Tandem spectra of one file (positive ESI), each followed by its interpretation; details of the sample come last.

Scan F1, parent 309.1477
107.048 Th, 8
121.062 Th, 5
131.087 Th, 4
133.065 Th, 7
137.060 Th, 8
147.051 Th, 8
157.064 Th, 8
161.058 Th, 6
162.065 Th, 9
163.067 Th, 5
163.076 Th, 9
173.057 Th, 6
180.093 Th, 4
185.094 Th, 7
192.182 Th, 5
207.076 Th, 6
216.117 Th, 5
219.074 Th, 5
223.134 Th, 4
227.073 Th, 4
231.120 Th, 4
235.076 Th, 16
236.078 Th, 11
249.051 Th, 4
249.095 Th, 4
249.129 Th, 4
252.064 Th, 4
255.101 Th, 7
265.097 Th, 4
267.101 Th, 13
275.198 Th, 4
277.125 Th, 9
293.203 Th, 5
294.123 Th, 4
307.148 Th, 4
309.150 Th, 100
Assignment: Ion formula probably C20H21O3+. It comes off at 287 s.

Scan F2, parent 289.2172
93.071 Th, 22 (C7H9+)
99.047 Th, 19
106.081 Th, 19
116.069 Th, 26
124.112 Th, 27
127.112 Th, 26 (C8H15O+)
130.081 Th, 18
133.099 Th, 22
143.076 Th, 17
145.084 Th, 21
149.132 Th, 20 (C11H17+)
157.068 Th, 22
157.101 Th, 16 (C12H13+)
158.098 Th, 20
159.115 Th, 20 (C12H15+)
160.123 Th, 24
171.119 Th, 29 (C13H15+)
175.112 Th, 20 (C12H15O+)
185.131 Th, 19 (C14H17+)
186.132 Th, 24
186.195 Th, 18
209.156 Th, 18 (C13H21O2+)
211.148 Th, 36 (C16H19+)
211.171 Th, 17 (C13H23O2+)
213.162 Th, 41 (C16H21+)
225.162 Th, 17 (C17H21+)
229.150 Th, 21
236.204 Th, 38
243.187 Th, 22
245.070 Th, 18
253.193 Th, 100 (C19H25+)
254.200 Th, 19
270.137 Th, 20
271.094 Th, 23
271.208 Th, 46 (C19H27O+)
289.214 Th, 35 (C19H29O2+ precursor)
Assignment: Ion formula probably C19H29O2+. It comes off at 288 s.
Structure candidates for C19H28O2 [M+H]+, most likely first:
- Dehydroepiandrosterone, CC12CCC3C(CC=C4CC(O)CCC43C)C1CCC2=O, p=0.09
- C=C1CCC2C(CC=C3CC(O)CCC32C)C1CCC=O, p=0.06
- 3beta-Hydroxy-5-androsten-16-one, CC12CCC3C(CC=C4CC(O)CCC43C)C1CC(=O)C2, p=0.05
- CC12CCC3C(C=CC45CC(O)CCC34C5)C1CCC2O, p=0.05
- none of these, p=0.75

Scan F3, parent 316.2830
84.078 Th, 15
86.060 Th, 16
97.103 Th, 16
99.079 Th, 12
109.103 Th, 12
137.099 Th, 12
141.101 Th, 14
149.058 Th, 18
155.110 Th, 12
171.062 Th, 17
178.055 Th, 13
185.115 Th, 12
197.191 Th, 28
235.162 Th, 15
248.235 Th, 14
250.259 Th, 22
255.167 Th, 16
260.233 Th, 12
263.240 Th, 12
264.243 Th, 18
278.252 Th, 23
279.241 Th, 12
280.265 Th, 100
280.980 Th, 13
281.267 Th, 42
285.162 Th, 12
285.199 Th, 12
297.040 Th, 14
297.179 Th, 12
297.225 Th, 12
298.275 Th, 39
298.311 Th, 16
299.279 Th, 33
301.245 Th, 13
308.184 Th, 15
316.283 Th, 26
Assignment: Ion formula probably C18H38NO3+. Much of the strong signal is not assigned to this ion. It comes off at 289 s.

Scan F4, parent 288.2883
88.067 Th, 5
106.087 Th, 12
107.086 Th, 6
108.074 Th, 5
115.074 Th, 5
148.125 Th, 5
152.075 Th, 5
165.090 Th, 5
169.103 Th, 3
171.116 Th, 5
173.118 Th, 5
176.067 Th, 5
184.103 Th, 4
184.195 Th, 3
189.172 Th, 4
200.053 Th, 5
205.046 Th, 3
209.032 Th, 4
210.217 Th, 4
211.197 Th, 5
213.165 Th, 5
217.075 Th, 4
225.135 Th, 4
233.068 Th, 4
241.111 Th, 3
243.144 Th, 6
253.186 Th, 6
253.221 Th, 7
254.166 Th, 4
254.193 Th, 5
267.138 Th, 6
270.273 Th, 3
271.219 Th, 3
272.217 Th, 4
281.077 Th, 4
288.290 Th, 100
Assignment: Ion formula probably C17H38NO2+. This scan alone may not settle the call. It comes off at 289 s.

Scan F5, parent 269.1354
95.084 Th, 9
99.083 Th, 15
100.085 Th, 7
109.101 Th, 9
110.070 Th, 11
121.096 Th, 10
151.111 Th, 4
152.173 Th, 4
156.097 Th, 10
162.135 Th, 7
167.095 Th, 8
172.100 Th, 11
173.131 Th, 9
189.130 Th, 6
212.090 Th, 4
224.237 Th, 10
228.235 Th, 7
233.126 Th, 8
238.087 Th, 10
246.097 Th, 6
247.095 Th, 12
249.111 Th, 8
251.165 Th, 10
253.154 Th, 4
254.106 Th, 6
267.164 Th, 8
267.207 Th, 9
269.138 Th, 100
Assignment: Composition C12H22NaO5+; not identified further. This ion alone may not settle the call. It comes off at 289 s.

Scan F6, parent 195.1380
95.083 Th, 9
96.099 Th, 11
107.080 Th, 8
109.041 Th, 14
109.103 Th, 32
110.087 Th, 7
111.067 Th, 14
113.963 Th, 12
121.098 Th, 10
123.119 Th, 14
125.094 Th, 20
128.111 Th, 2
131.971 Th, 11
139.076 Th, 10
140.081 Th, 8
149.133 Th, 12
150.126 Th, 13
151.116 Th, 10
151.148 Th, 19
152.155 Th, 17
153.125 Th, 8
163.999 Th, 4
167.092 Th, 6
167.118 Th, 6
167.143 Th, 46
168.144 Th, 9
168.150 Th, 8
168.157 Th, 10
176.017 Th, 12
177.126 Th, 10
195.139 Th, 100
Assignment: Composition C12H19O2+; not identified further. It comes off at 292 s.

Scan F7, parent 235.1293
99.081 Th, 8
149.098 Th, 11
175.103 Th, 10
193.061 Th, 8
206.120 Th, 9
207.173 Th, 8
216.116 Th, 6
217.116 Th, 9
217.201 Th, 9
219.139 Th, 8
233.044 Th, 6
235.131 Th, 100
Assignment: Composition C12H20NaO3+; not identified further. This ion alone may not settle the call. It comes off at 292 s.

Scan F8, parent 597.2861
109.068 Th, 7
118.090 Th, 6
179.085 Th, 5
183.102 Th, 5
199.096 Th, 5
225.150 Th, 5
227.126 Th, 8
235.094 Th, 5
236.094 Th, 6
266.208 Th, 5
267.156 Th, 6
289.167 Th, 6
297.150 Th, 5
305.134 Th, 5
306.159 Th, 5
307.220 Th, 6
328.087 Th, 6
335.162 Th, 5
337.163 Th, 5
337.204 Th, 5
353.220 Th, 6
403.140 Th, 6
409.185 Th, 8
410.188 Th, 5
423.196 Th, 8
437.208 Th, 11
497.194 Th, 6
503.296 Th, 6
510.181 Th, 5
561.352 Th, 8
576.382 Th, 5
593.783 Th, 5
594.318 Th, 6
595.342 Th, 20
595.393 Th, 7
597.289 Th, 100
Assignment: Composition C28H46NaO12+; not identified further. This ion alone may not settle the call. It comes off at 292 s.

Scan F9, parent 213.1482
91.050 Th, 5
95.088 Th, 17
107.086 Th, 8 (C8H11+)
109.102 Th, 35 (C8H13+)
110.105 Th, 10
111.081 Th, 11 (C7H11O+)
121.102 Th, 7 (C9H13+)
123.118 Th, 12 (C9H15+)
125.081 Th, 7
139.073 Th, 14
140.079 Th, 5
149.134 Th, 9 (C11H17+)
150.143 Th, 7
151.152 Th, 10
152.148 Th, 7
152.921 Th, 5
153.088 Th, 9
167.107 Th, 7 (C10H15O2+)
167.136 Th, 8
170.058 Th, 7
184.108 Th, 8
186.127 Th, 8
187.131 Th, 8
194.959 Th, 6
195.059 Th, 6
195.138 Th, 100 (C12H19O2+)
196.142 Th, 19
197.151 Th, 8
198.950 Th, 4
201.144 Th, 7
205.078 Th, 8
209.107 Th, 9
211.131 Th, 6
213.146 Th, 10
Assignment: Ion formula probably C12H21O3+. It comes off at 293 s.

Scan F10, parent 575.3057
125.059 Th, 33 (C7H9O2+)
127.110 Th, 31
149.096 Th, 22 (C10H13O+)
153.096 Th, 22
155.071 Th, 19 (C8H11O3+)
199.095 Th, 30 (C10H15O4+)
204.149 Th, 20
217.084 Th, 24 (C13H13O3+)
227.057 Th, 20 (C10H11O6+)
227.127 Th, 100 (C12H19O4+)
228.130 Th, 33
245.136 Th, 31 (C12H21O5+)
247.141 Th, 22
251.181 Th, 27 (C19H23+)
277.111 Th, 23
302.141 Th, 32
306.201 Th, 20
342.122 Th, 20
361.240 Th, 19 (C22H33O4+)
385.258 Th, 24 (C21H37O6+)
387.200 Th, 95 (C19H31O8+)
397.228 Th, 31
399.262 Th, 20 (C18H39O9+)
415.235 Th, 59 (C21H35O8+)
416.240 Th, 20
539.285 Th, 47 (C28H43O10+)
556.350 Th, 21
557.291 Th, 60 (C28H45O11+)
558.347 Th, 20
559.321 Th, 20
572.346 Th, 24
572.885 Th, 19
573.266 Th, 23
573.282 Th, 26
573.314 Th, 28
575.313 Th, 63 (C28H47O12+ precursor)
Assignment: Ion formula probably C28H47O12+. It comes off at 293 s.

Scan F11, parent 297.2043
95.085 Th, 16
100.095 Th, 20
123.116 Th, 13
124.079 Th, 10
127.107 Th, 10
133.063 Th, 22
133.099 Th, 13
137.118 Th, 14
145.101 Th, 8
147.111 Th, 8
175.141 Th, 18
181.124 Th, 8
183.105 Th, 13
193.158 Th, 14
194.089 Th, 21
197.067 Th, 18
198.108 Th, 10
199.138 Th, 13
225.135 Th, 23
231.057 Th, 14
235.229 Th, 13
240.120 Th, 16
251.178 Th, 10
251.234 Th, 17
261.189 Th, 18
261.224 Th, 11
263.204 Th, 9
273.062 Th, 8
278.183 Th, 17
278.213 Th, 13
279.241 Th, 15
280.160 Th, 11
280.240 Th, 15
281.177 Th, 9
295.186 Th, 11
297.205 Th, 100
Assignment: Ion formula probably C15H30NaO4+. This ion alone may not settle the call. Much of the strong signal is not assigned to this ion. It comes off at 294 s.

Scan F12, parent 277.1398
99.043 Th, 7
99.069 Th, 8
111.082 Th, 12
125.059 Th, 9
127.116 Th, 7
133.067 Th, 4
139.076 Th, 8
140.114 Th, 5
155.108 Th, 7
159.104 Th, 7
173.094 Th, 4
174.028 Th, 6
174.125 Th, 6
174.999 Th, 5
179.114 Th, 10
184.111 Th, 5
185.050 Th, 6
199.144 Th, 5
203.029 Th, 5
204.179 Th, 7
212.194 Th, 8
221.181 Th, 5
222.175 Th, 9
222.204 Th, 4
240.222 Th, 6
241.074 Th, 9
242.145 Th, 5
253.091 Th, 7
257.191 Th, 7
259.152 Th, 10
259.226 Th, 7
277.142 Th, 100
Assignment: Composition C14H22NaO4+; not identified further. This ion alone may not settle the call. It comes off at 294 s.

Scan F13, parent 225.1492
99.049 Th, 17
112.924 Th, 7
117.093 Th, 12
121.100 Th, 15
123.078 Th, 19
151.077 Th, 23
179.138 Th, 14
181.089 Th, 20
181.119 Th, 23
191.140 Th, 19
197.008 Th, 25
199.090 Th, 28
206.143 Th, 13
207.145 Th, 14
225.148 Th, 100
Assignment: Ion formula probably C13H21O3+. This scan alone may not settle the call. Much of the strong signal is not assigned to this ion. It comes off at 295 s.

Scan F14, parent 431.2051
111.045 Th, 3
123.078 Th, 3
129.054 Th, 6 (C6H9O3+)
133.065 Th, 100 (C9H9O+)
134.068 Th, 11
151.075 Th, 5 (C9H11O2+)
279.121 Th, 6 (C15H19O5+)
297.134 Th, 80 (C15H21O6+)
297.179 Th, 3
298.137 Th, 19
299.142 Th, 5
429.286 Th, 4
Assignment: Ion formula probably C24H31O7+. It comes off at 296 s.

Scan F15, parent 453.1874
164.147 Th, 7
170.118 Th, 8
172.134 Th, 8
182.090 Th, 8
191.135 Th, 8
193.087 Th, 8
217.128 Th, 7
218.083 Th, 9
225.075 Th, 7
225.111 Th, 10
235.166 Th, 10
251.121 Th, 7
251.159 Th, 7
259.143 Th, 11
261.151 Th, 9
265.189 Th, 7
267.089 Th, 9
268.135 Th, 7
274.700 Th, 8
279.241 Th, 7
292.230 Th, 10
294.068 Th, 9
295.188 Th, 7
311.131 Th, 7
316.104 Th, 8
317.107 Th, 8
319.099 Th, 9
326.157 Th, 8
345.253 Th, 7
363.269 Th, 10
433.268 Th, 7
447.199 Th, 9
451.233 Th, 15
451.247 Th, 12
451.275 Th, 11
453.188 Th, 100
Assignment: Composition C24H30NaO7+; not identified further. This ion alone may not settle the call. It comes off at 296 s.

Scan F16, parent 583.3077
101.063 Th, 5
151.114 Th, 5 (C10H15O+)
155.081 Th, 5
181.038 Th, 5
183.097 Th, 5
185.112 Th, 6
203.144 Th, 5 (C14H19O+)
211.095 Th, 5
228.133 Th, 6
231.121 Th, 5
235.098 Th, 5 (C13H15O4+)
267.159 Th, 5
278.134 Th, 6
283.150 Th, 7
293.143 Th, 5
293.219 Th, 5
311.142 Th, 7
328.131 Th, 5
337.149 Th, 5
351.158 Th, 5
381.172 Th, 5
395.201 Th, 18 (C19H32NaO7+)
397.268 Th, 5 (C24H38NaO3+)
409.221 Th, 8
413.217 Th, 5
423.199 Th, 7 (C20H32NaO8+)
423.246 Th, 5
437.211 Th, 8 (C21H34NaO8+)
449.278 Th, 5
467.323 Th, 5
472.231 Th, 7
472.733 Th, 6
513.313 Th, 5
548.326 Th, 7
563.340 Th, 6
583.308 Th, 100 (C28H48NaO11+ precursor)
Assignment: Ion formula probably C28H48NaO11+. It comes off at 297 s.

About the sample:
Organism: Homo sapiens
Mass spectrometer: maXis
Run details: method: reverse phase C18, positive ESI, Maxis Impact II; time: Week 9; clinical group: healthy; material: skin swab, armpit
Project: Lululemon clothes study
Accession: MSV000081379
